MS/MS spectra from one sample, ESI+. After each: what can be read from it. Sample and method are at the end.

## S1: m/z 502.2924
	62.0604	4
	86.0965	23 C5H12N+
	104.1069	100 C5H14NO+
	146.9818	7 C2H5NaO4P+
	361.2733	4
	443.2528	52 C21H41NaO6P+ loss of C2H5NO
Result: Probably LPE 18:1, C23H46NO7P, as [M+Na]+. Estimated probability 0.78. Elutes at 6.0 min.

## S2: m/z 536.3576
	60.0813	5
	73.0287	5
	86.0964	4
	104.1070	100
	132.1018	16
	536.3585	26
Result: Formula candidates: C30H50NO7+ (score 0.88, explains 95%). If right, neutral C30H49NO7, [M+H]+. Under C30H50NO7+: fragments: 132.1018 C6H14NO2+, 104.1070 C5H14NO+, 86.0964 C5H12N+, 73.0287 C3H5O2+, 60.0813 C3H10N+. Elutes at 6.1 min.

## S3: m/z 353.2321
	67.0545	54 C5H7+
	69.0702	53 C5H9+
	71.0857	84 C5H11+
	81.0700	82 C6H9+
	91.0542	47 C7H7+
	93.0697	73 C7H9+
	95.0856	57 C7H11+
	99.0803	82 C6H11O+
	105.0699	43 C8H9+
	107.0490	43 C7H7O+
	107.0855	50 C8H11+
	119.0854	55 C9H11+
	121.0649	45 C8H9O+
	121.1012	56 C9H13+
	145.1011	40 C11H13+
	161.1329	48 C12H17+ loss of C8H16O5
	201.1277	72
	219.1386	93 C14H19O2+ loss of C6H14O3
	243.2036	41
	261.2135	57
	299.1992	92
	317.2119	100 C20H29O3+ loss of 2 H2O
Result: [M+H]+ of C20H32O5; best candidate, uncertain: 15-keto Prostaglandin E1, CCCCCC(=O)C=CC1C(O)CC(=O)C1CCCCCCC(=O)O. Estimated probability 0.62. Elutes at 5.7 min.
Structure candidates for C20H32O5 [M+H]+, most likely first: 15-keto Prostaglandin E1, CCCCCC(=O)C=CC1C(O)CC(=O)C1CCCCCCC(=O)O, p=62% | other, p=38%

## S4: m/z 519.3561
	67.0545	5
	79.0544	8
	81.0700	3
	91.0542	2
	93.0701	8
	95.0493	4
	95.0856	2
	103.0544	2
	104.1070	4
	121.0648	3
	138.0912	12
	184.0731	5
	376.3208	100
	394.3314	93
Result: Fragments with one fitting formula: 138.0912 C8H12NO+, 93.0701 C7H9+, 79.0544 C6H7+. Elutes at 5.8 min.

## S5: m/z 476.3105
	86.0965	21 C5H12N+
	104.1069	100 C5H14NO+
	146.9819	9 C2H5NaO4P+
	417.2375	78 C19H39NaO6P+ loss of C3H9N
	433.2317	10
	476.3106	11 precursor
Result: Probably LPC O-14:0, C22H48NO6P, as [M+Na]+. Estimated probability 0.83. Elutes at 5.8 min.

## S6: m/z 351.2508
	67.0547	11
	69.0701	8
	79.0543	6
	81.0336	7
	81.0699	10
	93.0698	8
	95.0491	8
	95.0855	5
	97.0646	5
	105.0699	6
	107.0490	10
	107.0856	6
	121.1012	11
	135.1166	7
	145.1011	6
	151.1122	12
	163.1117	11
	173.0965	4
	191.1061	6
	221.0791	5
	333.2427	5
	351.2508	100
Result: Fragments with one fitting formula: 151.1122 C10H15O+, 145.1011 C11H13+, 135.1166 C10H15+, 121.1012 C9H13+, 107.0856 C8H11+, 107.0490 C7H7O+, 105.0699 C8H9+, 97.0646 C6H9O+, 95.0855 C7H11+, 95.0491 C6H7O+, 93.0698 C7H9+, 81.0699 C6H9+, 81.0336 C5H5O+, 79.0543 C6H7+, 69.0701 C5H9+, 67.0547 C5H7+. Formula candidates: C19H36NaO4+ (score 0.25, explains 92%). Elutes at 6.1 min.

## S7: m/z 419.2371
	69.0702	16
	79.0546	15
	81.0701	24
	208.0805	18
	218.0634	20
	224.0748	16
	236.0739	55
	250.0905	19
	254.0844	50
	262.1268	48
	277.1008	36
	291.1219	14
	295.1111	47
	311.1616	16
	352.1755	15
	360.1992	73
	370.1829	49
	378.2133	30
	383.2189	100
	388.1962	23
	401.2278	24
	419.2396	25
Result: Neutral losses: H2O to 401.2278, CH5N to 388.1962. Fragments with one fitting formula: 81.0701 C6H9+, 79.0546 C6H7+, 69.0702 C5H9+. Elutes at 6.0 min.

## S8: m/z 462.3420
	59.9952	4
	86.0965	8 C5H12N+
	104.1070	100 C5H14NO+
	120.8918	5
	132.1017	26 C6H14NO2+
	178.1061	7
	230.8074	6
	390.3438	6
	462.3432	65 precursor
Result: Tentatively LDGCC 14:0, CCCCCCCCCCCCCC(=O)OCC(O)COC(OCC[N+](C)(C)C)C(=O)[O-] or a related isomer (C24H47NO7, [M+H]+). Estimated probability 0.62. Elutes at 5.9 min.
Structure candidates for C24H47NO7 [M+H]+, most likely first: LDGCC 14:0, CCCCCCCCCCCCCC(=O)OCC(O)COC(OCC[N+](C)(C)C)C(=O)[O-], p=62% | other, p=38%

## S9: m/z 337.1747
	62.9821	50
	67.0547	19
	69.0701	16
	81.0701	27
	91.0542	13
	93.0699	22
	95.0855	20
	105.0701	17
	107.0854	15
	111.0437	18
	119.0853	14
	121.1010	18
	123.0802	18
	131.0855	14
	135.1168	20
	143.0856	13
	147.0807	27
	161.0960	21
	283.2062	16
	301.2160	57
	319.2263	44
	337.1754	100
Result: Fragments with one fitting formula: 143.0856 C11H11+, 135.1168 C10H15+, 131.0855 C10H11+, 123.0802 C8H11O+, 121.1010 C9H13+, 119.0853 C9H11+, 111.0437 C6H7O2+, 107.0854 C8H11+, 105.0701 C8H9+, 95.0855 C7H11+, 93.0699 C7H9+, 91.0542 C7H7+, 81.0701 C6H9+, 69.0701 C5H9+, 67.0547 C5H7+. Possible markers: 91.0542 (benzyl or tropylium). Elutes at 5.9 min.

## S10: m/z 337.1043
	62.9820	3
	67.0545	2 C5H7+
	81.0700	3 C6H9+
	91.0542	3 C7H7+
	93.0699	3 C7H9+
	95.0855	5 C7H11+
	105.0700	2 C8H9+
	107.0854	2 C8H11+
	117.0699	2 C9H9+
	119.0854	2 C9H11+
	131.0855	2 C10H11+
	137.0960	2 C9H13O+
	155.1062	2
	157.1009	2 C12H13+ loss of C6H5NaO5
	159.1164	2 C12H15+ loss of C6H3NaO5
	171.1168	2 C13H15+ loss of C5H3NaO5
	177.1274	2
	283.2058	2
	301.2161	5
	319.1636	3
	319.2249	4
	337.1046	100 precursor
Result: Ion C18H18NaO5+, likely [M+Na]+ of C18H18O5; structure open. A better scan would help confirm this. Estimated probability 0.72. Elutes at 5.8 min.

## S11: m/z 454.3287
	60.0812	4
	86.0965	11 C5H12N+
	104.1069	100 C5H14NO+
	124.9998	7 C2H6O4P+
	184.0732	13 C5H15NO4P+
	454.3294	11 precursor
Result: Probably LPC O-14:0, C22H48NO6P, as [M+H]+. Estimated probability 0.81. Elutes at 5.8 min.

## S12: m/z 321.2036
	67.0545	18 C5H7+
	71.0858	32 C5H11+
	79.0543	15 C6H7+
	81.0700	27 C6H9+
	91.0543	21 C7H7+
	93.0699	23 C7H9+
	95.0491	13 C6H7O+
	95.0856	20 C7H11+
	99.0805	23 C6H11O+
	105.0698	21 C8H9+
	107.0856	21 C8H11+
	109.1011	14 C8H13+
	119.0853	18 C9H11+
	131.0850	15 C10H11+ loss of C7H19NaO4
	133.1012	14 C10H13+ loss of C7H17NaO4
	145.1008	18 C11H13+ loss of C6H17NaO4
	151.1117	41 C10H15O+ loss of C7H15NaO3
	171.1169	20 C13H15+ loss of C4H15NaO4
	187.1486	13 C14H19+ loss of C3H11NaO4
	205.1584	22 C14H21O+ loss of C3H9NaO3
	303.2316	61
	321.2029	100 precursor
Result: Ion formula probably C17H30NaO4+. Another ion of the same compound would help confirm this. Estimated probability 0.71. Elutes at 5.8 min.

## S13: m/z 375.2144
	67.0547	10 C5H7+
	69.0704	10 C5H9+
	79.0545	11 C6H7+
	81.0701	9 C6H9+
	95.0856	11 C7H11+
	97.0646	9 C6H9O+
	105.0698	11 C8H9+
	107.0489	12 C7H7O+
	117.0698	13 C9H9+
	121.0652	13 C8H9O+
	123.0804	9 C8H11O+
	129.0698	14 C10H9+
	131.0859	10 C10H11+
	143.0853	9 C11H11+
	145.1009	10 C11H13+
	157.1015	9 C12H13+
	171.1170	15 C13H15+
	185.1315	10 C14H17+ loss of C6H15NaO5
	287.1254	52 C15H20NaO4+ loss of C5H12O
	301.2165	12 C20H29O2+ loss of H3NaO3
	357.1704	12
	375.2149	100 precursor
Result: Ion formula probably C20H32NaO5+. Estimated probability 0.84. Elutes at 5.9 min.
Structure candidates for C20H32O5 [M+Na]+, most likely first: Thromboxane A2, CCCCCC(O)C=CC1OC2CC(O2)C1CC=CCCCC(=O)O, p=11% | other, p=89%

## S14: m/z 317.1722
	67.0546	10 C5H7+
	69.0701	9 C5H9+
	71.0858	16 C5H11+
	79.0544	10 C6H7+
	81.0701	12 C6H9+
	91.0543	12 C7H7+
	93.0698	9 C7H9+
	95.0854	8 C7H11+
	99.0802	13 C6H11O+
	105.0698	10 C8H9+
	107.0490	12 C7H7O+
	107.0855	7 C8H11+
	119.0856	7 C9H11+ loss of C8H15NaO4
	131.0855	9 C10H11+ loss of C7H15NaO4
	133.0647	7 C9H9O+ loss of C8H17NaO3
	133.1010	8 C10H13+ loss of C7H13NaO4
	151.1112	9 C10H15O+ loss of C7H11NaO3
	163.1117	15 C11H15O+ loss of C6H11NaO3
	201.1273	26 C14H17O+ loss of C3H9NaO3
	219.1382	7 C14H19O2+ loss of C3H7NaO2
	299.2000	23
	317.1720	100 precursor
Result: Ion formula probably C17H26NaO4+. A better scan would help confirm this. Estimated probability 0.70. Elutes at 6.0 min.

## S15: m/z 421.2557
	147.0415	7 C7H8NaO2+
	209.1152	14 C10H18NaO3+
	217.1198	3
	219.0992	100 C11H16NaO3+
	247.1308	4
	315.1893	2
	317.1728	3
	319.1894	3
	331.1901	2
	333.1669	48 C17H26NaO5+ loss of C5H12O
	335.1830	2
	361.1985	7 C19H30NaO5+ loss of C3H8O
	369.2396	9
	383.2199	4
	385.2337	8
	387.2506	26
	403.2473	8
Result: Tentatively the lipid FA 21:3;O4 methyl ester (C22H38O6, [M+Na]+). Estimated probability 0.62. Elutes at 6.0 min.

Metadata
Source given for the study: environmental samples
Acquired on: Q Exactive
Study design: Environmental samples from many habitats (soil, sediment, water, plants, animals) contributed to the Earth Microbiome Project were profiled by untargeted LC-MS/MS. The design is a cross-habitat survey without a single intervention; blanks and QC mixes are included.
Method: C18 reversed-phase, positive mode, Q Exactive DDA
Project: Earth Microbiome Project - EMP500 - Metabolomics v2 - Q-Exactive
